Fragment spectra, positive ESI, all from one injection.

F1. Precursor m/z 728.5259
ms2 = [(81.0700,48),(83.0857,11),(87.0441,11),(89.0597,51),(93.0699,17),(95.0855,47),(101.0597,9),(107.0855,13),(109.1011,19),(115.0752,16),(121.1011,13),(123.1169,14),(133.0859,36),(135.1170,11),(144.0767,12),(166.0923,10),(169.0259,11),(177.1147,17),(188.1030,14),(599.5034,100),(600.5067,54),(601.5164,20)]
Tentative composition C40H75NO8P+. This scan alone may not settle the call. Observed at 5.1 min.
Peaks:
81.0700 = C6H9+
83.0857 = C6H11+
87.0441 = C4H7O2+
93.0699 = C7H9+
95.0855 = C7H11+
101.0597 = C5H9O2+
107.0855 = C8H11+
109.1011 = C8H13+
115.0752 = C6H11O2+
121.1011 = C9H13+
123.1169 = C9H15+
135.1170 = C10H15+
169.0259 = C4H10O5P+
599.5034 = C39H67O4+
601.5164 = C39H69O4+
Candidates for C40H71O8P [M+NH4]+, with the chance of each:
10% CCCCCC=CCC=CCCCCCCCC(=O)OCC(COP(=O)(O)OC)OC(=O)CCCCCCCC=CCC=CCCCCC
90% other

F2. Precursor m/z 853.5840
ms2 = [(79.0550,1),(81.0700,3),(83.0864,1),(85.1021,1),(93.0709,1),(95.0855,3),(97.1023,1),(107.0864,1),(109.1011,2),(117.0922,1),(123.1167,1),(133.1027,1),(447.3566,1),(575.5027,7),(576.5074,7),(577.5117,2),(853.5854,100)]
Tentative composition C42H86NaO15+. Likely class: Organooxygen compounds. Another ion of the same compound would help confirm this. Observed at 5.2 min.
Peaks:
79.0550 = C6H7+
81.0700 = C6H9+
83.0864 = C6H11+
85.1021 = C6H13+
95.0855 = C7H11+
107.0864 = C8H11+
109.1011 = C8H13+
123.1167 = C9H15+
853.5854 = precursor

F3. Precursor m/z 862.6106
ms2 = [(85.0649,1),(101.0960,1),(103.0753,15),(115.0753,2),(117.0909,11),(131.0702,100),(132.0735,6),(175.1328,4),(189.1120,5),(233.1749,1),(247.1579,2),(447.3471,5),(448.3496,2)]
Tentative composition C42H88NO16+. Observed at 5.2 min.
Peaks:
103.0753 = C5H11O2+
117.0909 = C6H13O2+
131.0702 = C6H11O3+
189.1120 = C9H17O4+
447.3471 = C28H47O4+
Candidates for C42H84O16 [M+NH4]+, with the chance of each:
8% CC(O)COC(C)COC(C)COC(C)COC(C)COC(C)COC(C)COC(C)COC(C)COC(C)COC(C)COC(C)COC(C)COC(C)C(=O)O (in silico)
5% CC(O)COC(C)COC(C)COC(C)COC(C)COC(C)COC(C)COC(C)COC(C)COC(C)COC(C)COC(C)COC(C)COCCC(=O)O
87% other

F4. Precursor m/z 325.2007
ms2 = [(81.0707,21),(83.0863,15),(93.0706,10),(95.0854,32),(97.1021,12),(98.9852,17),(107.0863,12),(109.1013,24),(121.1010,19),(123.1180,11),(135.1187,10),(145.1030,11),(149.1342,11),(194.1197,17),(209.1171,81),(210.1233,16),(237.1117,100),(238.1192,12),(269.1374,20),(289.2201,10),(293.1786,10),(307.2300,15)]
Likely formula C18H28O5 ([M+H]+, ion C18H29O5+). Observed at 5.1 min.
Peaks:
81.0707 = C6H9+
83.0863 = C6H11+
93.0706 = C7H9+
95.0854 = C7H11+
97.1021 = C7H13+
107.0863 = C8H11+
109.1013 = C8H13+
121.1010 = C9H13+
209.1171 = C12H17O3+
237.1117 = C13H17O4+ (loss of C5H12O)
238.1192 = C13H18O4+•
269.1374 = C14H21O5+ (loss of C4H8)

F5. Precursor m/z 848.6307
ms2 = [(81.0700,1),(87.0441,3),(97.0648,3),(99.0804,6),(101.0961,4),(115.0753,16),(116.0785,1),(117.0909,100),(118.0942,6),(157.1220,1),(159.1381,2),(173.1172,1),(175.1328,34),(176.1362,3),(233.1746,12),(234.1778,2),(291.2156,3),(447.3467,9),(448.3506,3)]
Likely CC(O)COC(C)COC(C)COC(C)COC(C)COC(C)COC(C)COC(C)COC(C)COC(C)COC(C)COC(C)COC(C)COC(C)CO (C42H86O15, [M+NH4]+). Likely class: Organooxygen compounds. Observed at 5.2 min.
Peaks:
99.0804 = C6H11O+
101.0961 = C6H13O+
115.0753 = C6H11O2+
117.0909 = C6H13O2+
175.1328 = C9H19O3+
233.1746 = C12H25O4+
447.3467 = C28H47O4+
Candidates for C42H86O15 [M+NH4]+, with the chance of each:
78% CC(O)COC(C)COC(C)COC(C)COC(C)COC(C)COC(C)COC(C)COC(C)COC(C)COC(C)COC(C)COC(C)COC(C)CO
22% other

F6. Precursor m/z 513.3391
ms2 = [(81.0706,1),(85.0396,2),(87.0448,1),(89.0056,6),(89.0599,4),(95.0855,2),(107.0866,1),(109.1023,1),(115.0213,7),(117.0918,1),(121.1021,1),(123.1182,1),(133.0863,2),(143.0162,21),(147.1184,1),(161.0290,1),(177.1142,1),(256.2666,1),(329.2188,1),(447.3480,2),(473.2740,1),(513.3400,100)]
Low-mass fragments fit 133.0863 C6H13O3+, 95.0855 C7H11+, 89.0599 C4H9O2+, 85.0396 C3H5N2O+. Commonly read as 89.0599 (polyethylene glycol unit), though other structures fit. Observed at 5.2 min.

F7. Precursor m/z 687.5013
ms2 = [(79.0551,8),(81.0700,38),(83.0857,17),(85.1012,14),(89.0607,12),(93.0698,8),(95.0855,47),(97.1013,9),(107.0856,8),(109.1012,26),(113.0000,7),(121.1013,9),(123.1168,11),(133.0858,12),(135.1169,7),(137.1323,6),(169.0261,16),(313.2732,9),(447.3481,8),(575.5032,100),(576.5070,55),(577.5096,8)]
Likely formula C38H71O8P ([M+H]+, ion C38H72O8P+). Likely class: Glycerophospholipids. Observed at 5.1 min.
Peaks:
79.0551 = C6H7+
81.0700 = C6H9+
83.0857 = C6H11+
85.1012 = C6H13+
93.0698 = C7H9+
95.0855 = C7H11+
97.1013 = C7H13+
107.0856 = C8H11+
109.1012 = C8H13+
113.0000 = CH6O4P+
121.1013 = C9H13+
123.1168 = C9H15+
135.1169 = C10H15+
137.1323 = C10H17+
169.0261 = C4H10O5P+
313.2732 = C19H37O3+
447.3481 = C28H47O4+
575.5032 = C37H67O4+
Candidates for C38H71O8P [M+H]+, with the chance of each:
21% CCCCCC=CCC=CCCCCCCCC(=O)OC(COC(=O)CCCCCCCCCCCCCCC)COP(=O)(O)OC
5% CCCCCCCC=CCCCCCCCC(=O)OCC(COP(=O)(O)OC)OC(=O)CCCCCCCC=CCCCCCCC
74% other

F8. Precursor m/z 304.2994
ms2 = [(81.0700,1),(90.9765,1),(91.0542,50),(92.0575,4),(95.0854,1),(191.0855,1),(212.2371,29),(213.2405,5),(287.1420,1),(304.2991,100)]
Likely Benzododecinium, CCCCCCCCCCCC[N+](C)(C)Cc1ccccc1 or a close isomer (C21H38N, [M]+). Likely class: Benzene and substituted derivatives. Observed at 5.2 min.
Peaks:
91.0542 = C7H7+
212.2371 = C14H30N+ (loss of C7H8)
304.2991 = precursor
Candidates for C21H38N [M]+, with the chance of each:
80% Benzododecinium, CCCCCCCCCCCC[N+](C)(C)Cc1ccccc1
20% other

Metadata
Species: Zea mays with Bacillus subtilis
Mass spectrometer: Q-Exactive
Preparation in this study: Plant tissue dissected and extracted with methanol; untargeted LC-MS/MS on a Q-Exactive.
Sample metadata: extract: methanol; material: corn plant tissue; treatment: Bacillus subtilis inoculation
Data set: Corn-Bacillus Interaction V
